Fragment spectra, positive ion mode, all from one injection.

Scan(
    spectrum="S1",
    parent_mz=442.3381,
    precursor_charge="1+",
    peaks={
    59.050: (999, "C3H7O+"),
    117.091: (631, "C6H13O2+"),
    175.133: (231, "C9H19O3+"),
    57.034: (79, "C3H5O+"),
    233.174: (62, "C12H25O4+"),
    115.076: (46, "C6H11O2+"),
    425.310: (45, "C21H45O8+"),
    101.096: 25
}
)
Likely PPG (7), CC(O)COC(C)COC(C)COC(C)COC(C)COC(C)COC(C)CO (C21H44O8, [M+NH4]+). Class: Organooxygen compounds. Confidence 0.86. Eluted at 6.2 min.
Ranked candidates for C21H44O8 [M+NH4]+: PPG (7), CC(O)COC(C)COC(C)COC(C)COC(C)COC(C)COC(C)CO: 0.86; CC(O)COCC(C)OCC(C)OCC(C)OCC(C)OCC(C)OCC(C)O: 0.03; other: 0.11

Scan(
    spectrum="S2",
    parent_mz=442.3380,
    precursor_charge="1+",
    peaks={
    59.050: (999, "C3H7O+"),
    117.091: (608, "C6H13O2+"),
    175.133: (203, "C9H19O3+"),
    233.175: (81, "C12H25O4+"),
    57.034: (64, "C3H5O+"),
    115.076: (57, "C6H11O2+"),
    425.311: (57, "C21H45O8+"),
    99.081: 39
}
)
Likely PPG (7), CC(O)COC(C)COC(C)COC(C)COC(C)COC(C)COC(C)CO (C21H44O8, [M+NH4]+). Class: Organooxygen compounds. Confidence 0.86. Eluted at 6.2 min.
Ranked candidates for C21H44O8 [M+NH4]+: PPG (7), CC(O)COC(C)COC(C)COC(C)COC(C)COC(C)COC(C)CO: 0.86; CC(O)COCC(C)OCC(C)OCC(C)OCC(C)OCC(C)OCC(C)O: 0.03; other: 0.11

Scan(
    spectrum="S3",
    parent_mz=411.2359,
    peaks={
    411.235: (999, "C20H36NaO7+ (precursor)"),
    201.037: (310, "C6H10NaO6+"),
    163.039: (140, "C9H7O3+"),
    337.206: 57,
    337.248: 39,
    203.052: (25, "C6H12NaO6+"),
    212.106: 22,
    83.009: 21,
    273.963: 21
}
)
Tentative composition C20H36NaO7+. Confidence 0.72. Eluted at 6.2 min.

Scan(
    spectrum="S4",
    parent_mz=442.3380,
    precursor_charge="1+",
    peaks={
    59.050: (999, "C3H7O+"),
    117.091: (681, "C6H13O2+"),
    175.133: (228, "C9H19O3+"),
    57.034: (92, "C3H5O+"),
    115.076: (66, "C6H11O2+"),
    233.175: (62, "C12H25O4+"),
    425.310: (42, "C21H45O8+"),
    99.081: 39,
    101.096: 26,
    251.186: 24
}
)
Likely PPG (7), CC(O)COC(C)COC(C)COC(C)COC(C)COC(C)COC(C)CO (C21H44O8, [M+NH4]+). Class: Organooxygen compounds. Confidence 0.86. Eluted at 6.2 min.
Ranked candidates for C21H44O8 [M+NH4]+: PPG (7), CC(O)COC(C)COC(C)COC(C)COC(C)COC(C)COC(C)CO: 0.86; CC(O)COCC(C)OCC(C)OCC(C)OCC(C)OCC(C)OCC(C)O: 0.03; other: 0.11

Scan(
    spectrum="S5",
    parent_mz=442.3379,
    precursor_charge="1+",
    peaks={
    59.050: (999, "C3H7O+"),
    117.091: (614, "C6H13O2+"),
    175.133: (190, "C9H19O3+"),
    337.251: 70,
    57.034: (67, "C3H5O+"),
    115.076: (61, "C6H11O2+"),
    425.312: (52, "C21H45O8+"),
    233.175: (51, "C12H25O4+"),
    99.081: (42, "C6H11O+"),
    291.218: 39,
    251.186: 30,
    101.096: 26,
    361.062: 25,
    100.082: 22,
    160.167: 22,
    200.956: 22
}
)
Likely PPG (7), CC(O)COC(C)COC(C)COC(C)COC(C)COC(C)COC(C)CO (C21H44O8, [M+NH4]+). Class: Organooxygen compounds. Confidence 0.86. Eluted at 6.2 min.
Ranked candidates for C21H44O8 [M+NH4]+: PPG (7), CC(O)COC(C)COC(C)COC(C)COC(C)COC(C)COC(C)CO: 0.86; CC(O)COCC(C)OCC(C)OCC(C)OCC(C)OCC(C)OCC(C)O: 0.03; other: 0.11

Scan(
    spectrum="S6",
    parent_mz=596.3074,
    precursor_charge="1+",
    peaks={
    175.075: (999, "C11H11O2+"),
    163.075: (341, "C10H11O2+"),
    137.060: (308, "C8H9O2+"),
    325.143: (267, "C20H21O4+"),
    343.155: (104, "C20H23O5+"),
    85.029: 25,
    426.685: 22,
    477.420: 22,
    217.086: 21,
    153.985: 21,
    198.848: 20
}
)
Tentative composition C30H46NO11+. A better scan would help confirm this. Confidence 0.65. Eluted at 6.4 min.

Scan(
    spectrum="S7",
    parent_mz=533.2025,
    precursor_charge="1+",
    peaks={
    167.070: (999, "C9H11O3+"),
    175.075: (490, "C11H11O2+"),
    321.112: (285, "C20H17O4+"),
    353.138: (266, "C21H21O5+"),
    341.137: 225,
    193.086: (180, "C11H13O3+"),
    187.076: (161, "C12H11O2+"),
    309.113: (126, "C19H17O4+"),
    191.071: (120, "C11H11O3+"),
    199.076: (106, "C13H11O2+"),
    289.087: (104, "C19H13O3+"),
    281.118: (92, "C18H17O3+"),
    85.029: (90, "C4H5O2+"),
    161.060: (68, "C10H9O2+"),
    337.316: 61,
    326.118: 59,
    107.050: (58, "C7H7O+"),
    293.118: (50, "C19H17O3+"),
    337.280: 46,
    97.029: 39,
    322.122: 38,
    337.377: 37,
    261.093: 37,
    345.025: 35,
    425.684: 35,
    306.091: 34,
    165.203: 30,
    108.038: 29
}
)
Tentatively COc1cc(C2Oc3c(OC)cc(C=CCO)cc3C2COC2OC(CO)C(O)C(O)C2O)cc(OC)c1O or a related isomer (C27H34O12, [M+H-H2O]+). Class: 2-arylbenzofuran flavonoids. Confidence 0.52. Eluted at 6.6 min.

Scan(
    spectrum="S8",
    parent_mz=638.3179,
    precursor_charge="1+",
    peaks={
    175.075: (999, "C11H11O2+"),
    163.075: (418, "C10H11O2+"),
    137.060: (347, "C8H9O2+"),
    325.144: (198, "C20H21O4+"),
    343.154: (102, "C20H23O5+"),
    337.270: 64,
    187.060: (64, "C8H11O5+"),
    127.039: (59, "C6H7O3+"),
    217.085: 40,
    109.029: (40, "C6H5O2+"),
    337.235: 34,
    85.029: 32,
    163.935: 32,
    131.049: 31,
    359.236: 28,
    57.059: 22
}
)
Tentative composition C32H48NO12+. Confidence 0.73. Eluted at 6.7 min.

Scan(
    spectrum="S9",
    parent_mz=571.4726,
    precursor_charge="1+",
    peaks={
    571.473: (999, "C37H63O4+ (precursor)"),
    83.086: (429, "C6H11+"),
    97.102: (385, "C7H13+"),
    69.071: (289, "C5H9+"),
    121.102: (281, "C9H13+"),
    93.070: (250, "C7H9+"),
    67.055: (208, "C5H7+"),
    111.117: (195, "C8H15+"),
    81.070: (191, "C6H9+"),
    57.071: (188, "C4H9+"),
    135.117: (179, "C10H15+"),
    95.086: (168, "C7H11+"),
    107.086: (158, "C8H11+"),
    79.055: (130, "C6H7+"),
    55.055: (124, "C4H7+"),
    71.086: (96, "C5H11+"),
    119.086: (90, "C9H11+"),
    91.054: (82, "C7H7+"),
    439.540: 82,
    137.044: 65,
    220.748: 65,
    109.101: (61, "C8H13+"),
    105.071: (60, "C8H9+"),
    64.006: 51
}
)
Tentative composition C37H63O4+. Eluted at 6.8 min.

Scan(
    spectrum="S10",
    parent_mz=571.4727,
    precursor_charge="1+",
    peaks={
    571.471: (999, "C37H63O4+ (precursor)"),
    97.101: (365, "C7H13+"),
    83.086: (341, "C6H11+"),
    69.071: (340, "C5H9+"),
    81.070: (230, "C6H9+"),
    121.101: (205, "C9H13+"),
    337.160: 193,
    93.070: (183, "C7H9+"),
    95.086: (172, "C7H11+"),
    55.055: (162, "C4H7+"),
    67.055: (147, "C5H7+"),
    135.117: (140, "C10H15+"),
    57.071: (138, "C4H9+"),
    107.086: (134, "C8H11+"),
    79.055: (129, "C6H7+"),
    71.086: (128, "C5H11+"),
    337.118: 127,
    109.101: (120, "C8H13+"),
    111.117: (115, "C8H15+"),
    119.086: (112, "C9H11+"),
    149.133: (94, "C11H17+"),
    473.948: 90,
    269.813: 89,
    339.332: 68,
    505.867: 68,
    266.709: 64
}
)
Tentative composition C37H63O4+. Eluted at 6.9 min.

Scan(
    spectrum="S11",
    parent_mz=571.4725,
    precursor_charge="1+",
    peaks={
    571.472: (999, "C37H63O4+ (precursor)"),
    83.086: (432, "C6H11+"),
    97.102: (383, "C7H13+"),
    69.071: (314, "C5H9+"),
    81.070: (246, "C6H9+"),
    121.101: (233, "C9H13+"),
    55.055: (209, "C4H7+"),
    107.086: (180, "C8H11+"),
    337.188: 179,
    95.086: (173, "C7H11+"),
    67.055: (162, "C5H7+"),
    57.071: (155, "C4H9+"),
    109.101: (148, "C8H13+"),
    79.055: (144, "C6H7+"),
    93.070: (137, "C7H9+"),
    135.118: (136, "C10H15+"),
    71.086: (131, "C5H11+"),
    111.117: (130, "C8H15+"),
    119.086: (120, "C9H11+"),
    173.134: (85, "C13H17+"),
    149.132: (80, "C11H17+"),
    91.055: (79, "C7H7+"),
    476.771: 77,
    147.117: (72, "C11H15+"),
    260.733: 69,
    398.735: 68,
    261.219: 67,
    436.028: 66
}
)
Tentative composition C37H63O4+. Eluted at 6.9 min.

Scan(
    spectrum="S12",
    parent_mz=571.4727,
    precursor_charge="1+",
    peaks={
    571.471: (999, "C37H63O4+ (precursor)"),
    83.086: (379, "C6H11+"),
    97.102: (340, "C7H13+"),
    81.071: (244, "C6H9+"),
    69.071: (234, "C5H9+"),
    93.070: (230, "C7H9+"),
    121.101: (217, "C9H13+"),
    135.117: (193, "C10H15+"),
    95.086: (187, "C7H11+"),
    67.055: (185, "C5H7+"),
    107.086: (153, "C8H11+"),
    57.071: (153, "C4H9+"),
    55.055: (138, "C4H7+"),
    111.117: (128, "C8H15+"),
    337.209: 127,
    79.055: (107, "C6H7+"),
    119.086: (101, "C9H11+"),
    133.101: (97, "C10H13+"),
    125.133: (88, "C9H17+"),
    109.102: (85, "C8H13+"),
    337.256: 81,
    261.220: 77,
    71.086: (70, "C5H11+"),
    149.133: (68, "C11H17+"),
    558.111: 65,
    131.085: (62, "C10H11+"),
    410.776: 62,
    166.932: 60
}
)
Tentative composition C37H63O4+. Eluted at 6.9 min.

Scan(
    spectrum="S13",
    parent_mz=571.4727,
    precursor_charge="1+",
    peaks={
    571.473: (999, "C37H63O4+ (precursor)"),
    97.102: (363, "C7H13+"),
    69.071: (324, "C5H9+"),
    83.086: (316, "C6H11+"),
    81.070: (253, "C6H9+"),
    121.101: (230, "C9H13+"),
    93.070: (229, "C7H9+"),
    95.086: (216, "C7H11+"),
    67.055: (190, "C5H7+"),
    79.055: (177, "C6H7+"),
    55.055: (159, "C4H7+"),
    107.086: (159, "C8H11+"),
    109.101: (152, "C8H13+"),
    135.117: (150, "C10H15+"),
    111.117: (123, "C8H15+"),
    133.101: (114, "C10H13+"),
    71.086: (102, "C5H11+"),
    119.086: (100, "C9H11+"),
    57.071: (94, "C4H9+"),
    131.086: (66, "C10H11+"),
    396.740: 60,
    53.077: 45,
    78.998: 43
}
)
Tentative composition C37H63O4+. Eluted at 6.9 min.

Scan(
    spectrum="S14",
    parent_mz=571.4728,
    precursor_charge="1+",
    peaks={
    571.473: (999, "C37H63O4+ (precursor)"),
    97.102: (412, "C7H13+"),
    69.071: (385, "C5H9+"),
    83.086: (383, "C6H11+"),
    93.070: (273, "C7H9+"),
    81.071: (261, "C6H9+"),
    121.101: (249, "C9H13+"),
    95.086: (244, "C7H11+"),
    55.055: (212, "C4H7+"),
    67.055: (197, "C5H7+"),
    111.117: (189, "C8H15+"),
    107.086: (166, "C8H11+"),
    337.164: 164,
    57.071: (156, "C4H9+"),
    79.055: (145, "C6H7+"),
    71.086: (136, "C5H11+"),
    337.127: 126,
    261.222: (108, "C18H29O+"),
    109.101: (104, "C8H13+"),
    135.117: (99, "C10H15+"),
    125.132: (79, "C9H17+"),
    413.391: 75,
    254.984: 68,
    542.761: 67,
    108.029: 64,
    105.071: (62, "C8H9+"),
    106.036: 61,
    119.086: (53, "C9H11+")
}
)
Tentative composition C37H63O4+. Eluted at 7.0 min.

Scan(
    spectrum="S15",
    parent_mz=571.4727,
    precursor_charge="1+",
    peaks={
    571.472: (999, "C37H63O4+ (precursor)"),
    83.086: (489, "C6H11+"),
    97.102: (485, "C7H13+"),
    69.071: (394, "C5H9+"),
    121.101: (310, "C9H13+"),
    81.070: (284, "C6H9+"),
    93.070: (282, "C7H9+"),
    95.086: (273, "C7H11+"),
    67.055: (189, "C5H7+"),
    135.117: (176, "C10H15+"),
    55.055: (145, "C4H7+"),
    57.071: (136, "C4H9+"),
    111.117: (127, "C8H15+"),
    71.086: (126, "C5H11+"),
    107.086: (123, "C8H11+"),
    145.101: (113, "C11H13+"),
    337.186: 108,
    109.102: (104, "C8H13+"),
    79.055: (103, "C6H7+"),
    337.220: 100,
    133.101: (97, "C10H13+"),
    147.116: (89, "C11H15+"),
    337.292: 81,
    105.070: (77, "C8H9+"),
    173.132: (74, "C13H17+"),
    472.698: 73,
    439.377: 69,
    119.086: (68, "C9H11+")
}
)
Tentative composition C37H63O4+. Eluted at 7.0 min.

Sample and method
Source: Pyrrosia lingua
Acquired on: Orbitrap Fusion
Study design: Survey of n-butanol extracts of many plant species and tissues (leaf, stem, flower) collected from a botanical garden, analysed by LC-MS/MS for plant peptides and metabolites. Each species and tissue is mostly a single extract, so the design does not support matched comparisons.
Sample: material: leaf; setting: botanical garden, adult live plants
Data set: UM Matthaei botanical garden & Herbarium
